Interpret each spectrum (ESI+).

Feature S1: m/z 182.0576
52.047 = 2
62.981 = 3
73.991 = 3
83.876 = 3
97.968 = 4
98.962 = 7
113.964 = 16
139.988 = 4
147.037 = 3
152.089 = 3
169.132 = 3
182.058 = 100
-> The ion is C5H13NO4P+. This scan alone may not settle the call. tR 12.9 min.

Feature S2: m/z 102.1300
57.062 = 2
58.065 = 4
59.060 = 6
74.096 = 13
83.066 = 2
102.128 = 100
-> Ion C6H16N+, likely [M+H]+ of C6H15N; structure open. tR 13.2 min.
Peak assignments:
  58.065 C3H8N+ (loss of C3H8)
  74.096 C4H12N+ (loss of C2H4)
  102.128 C6H16N+ precursor
Ranked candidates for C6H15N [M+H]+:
  Triethylamine, CCN(CC)CC, p=0.15
  hexylamine, CCCCCCN, p=0.07
  none of these, p=0.78

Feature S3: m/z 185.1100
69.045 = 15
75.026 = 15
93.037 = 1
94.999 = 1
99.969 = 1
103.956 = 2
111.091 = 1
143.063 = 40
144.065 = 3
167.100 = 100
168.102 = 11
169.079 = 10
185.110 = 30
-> Mass differences fit H2O to 167.100, C3H6 to 143.063. By mass alone: 69.045 C3H5N2+. No formula scored well. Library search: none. tR 12.9 min.

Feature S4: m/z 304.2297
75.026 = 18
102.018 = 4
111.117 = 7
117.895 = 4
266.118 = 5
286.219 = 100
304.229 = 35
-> Mass differences fit H2O to 286.219. Ranked ion formulas (unconfirmed): C16H34NO2S+ 0.60. Top candidate: [M+H]+ of C16H33NO2S. If C16H34NO2S+: main product ions: 286.219 C16H32NOS+, 111.117 C8H15+, 75.026 C3H7S+. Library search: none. tR 12.8 min.

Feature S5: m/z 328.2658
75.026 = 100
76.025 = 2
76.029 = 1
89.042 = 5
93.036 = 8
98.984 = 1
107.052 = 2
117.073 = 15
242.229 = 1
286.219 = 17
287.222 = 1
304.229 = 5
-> Mass differences fit C3H6 to 286.219. Ranked ion formulas (unconfirmed): C19H38NOS+ 0.30. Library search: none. tR 13.2 min.

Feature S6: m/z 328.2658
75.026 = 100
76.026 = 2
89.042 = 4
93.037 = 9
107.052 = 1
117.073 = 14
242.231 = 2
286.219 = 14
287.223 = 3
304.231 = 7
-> Mass differences fit C3H6 to 286.219. Ranked ion formulas (unconfirmed): C19H38NOS+ 0.18. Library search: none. tR 12.8 min.

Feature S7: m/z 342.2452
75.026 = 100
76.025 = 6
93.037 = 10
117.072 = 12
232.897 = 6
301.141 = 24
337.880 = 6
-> Ranked ion formulas (unconfirmed): C19H36NO2S+ 0.60. Top candidate: [M+H]+ of C19H35NO2S. If C19H36NO2S+: fragment formulas: 117.072 C6H13S+, 93.037 C3H9OS+, 75.026 C3H7S+. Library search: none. tR 13.3 min.

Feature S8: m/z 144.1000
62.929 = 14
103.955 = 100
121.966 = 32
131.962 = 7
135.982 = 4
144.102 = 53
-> Reads as inorganic or metal-containing ion. tR 12.8 min.

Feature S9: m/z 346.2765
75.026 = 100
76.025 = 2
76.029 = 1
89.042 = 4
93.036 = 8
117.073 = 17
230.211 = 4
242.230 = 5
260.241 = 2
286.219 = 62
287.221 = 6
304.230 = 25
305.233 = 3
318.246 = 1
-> Mass differences fit C3H6 to 304.230. Ranked ion formulas (unconfirmed): C19H40NO2S+ 0.22. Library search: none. tR 13.2 min.

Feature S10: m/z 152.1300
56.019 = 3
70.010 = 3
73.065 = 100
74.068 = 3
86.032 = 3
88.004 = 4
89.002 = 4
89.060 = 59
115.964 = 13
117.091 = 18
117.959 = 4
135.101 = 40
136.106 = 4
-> No formula scored well. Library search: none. tR 13.1 min.

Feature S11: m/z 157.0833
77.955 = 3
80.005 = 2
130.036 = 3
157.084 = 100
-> Tentative composition C6H14NaO3+. This ion alone may not settle the call. tR 13.2 min.

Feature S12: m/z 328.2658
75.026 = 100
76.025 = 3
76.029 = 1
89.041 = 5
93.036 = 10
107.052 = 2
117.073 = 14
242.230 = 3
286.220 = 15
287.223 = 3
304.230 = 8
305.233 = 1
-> Mass differences fit C3H6 to 286.220. Ranked ion formulas (unconfirmed): C19H38NOS+ 0.30. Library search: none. tR 13.0 min.

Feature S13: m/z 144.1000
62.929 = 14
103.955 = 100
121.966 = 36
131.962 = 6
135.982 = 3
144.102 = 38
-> Reads as inorganic or metal-containing ion. tR 13.2 min.

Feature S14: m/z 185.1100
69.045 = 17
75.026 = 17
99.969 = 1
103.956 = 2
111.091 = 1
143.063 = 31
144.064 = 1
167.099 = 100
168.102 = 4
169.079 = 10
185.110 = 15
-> Mass differences fit H2O to 167.099, C3H6 to 143.063. By mass alone: 69.045 C3H5N2+. No formula scored well. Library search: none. tR 12.7 min.

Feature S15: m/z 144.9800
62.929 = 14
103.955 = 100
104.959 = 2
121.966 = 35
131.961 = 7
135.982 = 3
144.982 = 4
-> Reads as inorganic or metal-containing ion. tR 13.0 min.

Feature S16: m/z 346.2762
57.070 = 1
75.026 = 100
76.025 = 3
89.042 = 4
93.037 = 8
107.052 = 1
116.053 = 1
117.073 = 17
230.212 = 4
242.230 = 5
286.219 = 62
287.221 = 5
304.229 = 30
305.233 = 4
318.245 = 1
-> Mass differences fit C3H6 to 304.229. Ranked ion formulas (unconfirmed): C19H40NO2S+ 0.16. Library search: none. tR 12.9 min.

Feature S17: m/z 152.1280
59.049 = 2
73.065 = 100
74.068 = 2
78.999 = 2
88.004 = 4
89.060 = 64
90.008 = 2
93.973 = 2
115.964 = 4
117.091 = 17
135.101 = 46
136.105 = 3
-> [M+NH4]+ of C6H14O3, probably 2-(2-Ethoxyethoxy)ethanol, CCOCCOCCO. Likely class: Organooxygen compounds. tR 12.7 min.
Peak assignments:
  73.065 C4H9O+ from *CCOCC
  89.060 C4H9O2+ (loss of C2H9NO)
  117.091 C6H13O2+ (loss of H2O + NH3)
  135.101 C6H15O3+ (loss of NH3)
Ranked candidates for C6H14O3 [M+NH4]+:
  2-(2-Ethoxyethoxy)ethanol, CCOCCOCCO, p=0.81
  none of these, p=0.19

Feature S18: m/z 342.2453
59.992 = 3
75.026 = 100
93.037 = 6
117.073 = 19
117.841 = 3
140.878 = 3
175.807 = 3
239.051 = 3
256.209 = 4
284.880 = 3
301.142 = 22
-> Ranked ion formulas (unconfirmed): C19H36NO2S+ 0.44. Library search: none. tR 12.7 min.

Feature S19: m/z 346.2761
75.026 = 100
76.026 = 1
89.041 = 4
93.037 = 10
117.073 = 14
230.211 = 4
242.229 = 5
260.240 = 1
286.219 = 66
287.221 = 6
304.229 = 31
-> Mass differences fit C3H6 to 304.229. Ranked ion formulas (unconfirmed): C19H40NO2S+ 0.17. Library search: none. tR 13.1 min.

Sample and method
Organisms in the study include: Bacteria, Fungi
MS platform: Q Exactive Plus
Preparation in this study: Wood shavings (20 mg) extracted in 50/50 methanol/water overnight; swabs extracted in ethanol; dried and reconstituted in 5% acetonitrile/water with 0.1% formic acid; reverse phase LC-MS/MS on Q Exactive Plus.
Material: wood shavings extract
Method: reverse phase LC-MS/MS, Q Exactive Plus
Extract: 50% methanol soak
Title: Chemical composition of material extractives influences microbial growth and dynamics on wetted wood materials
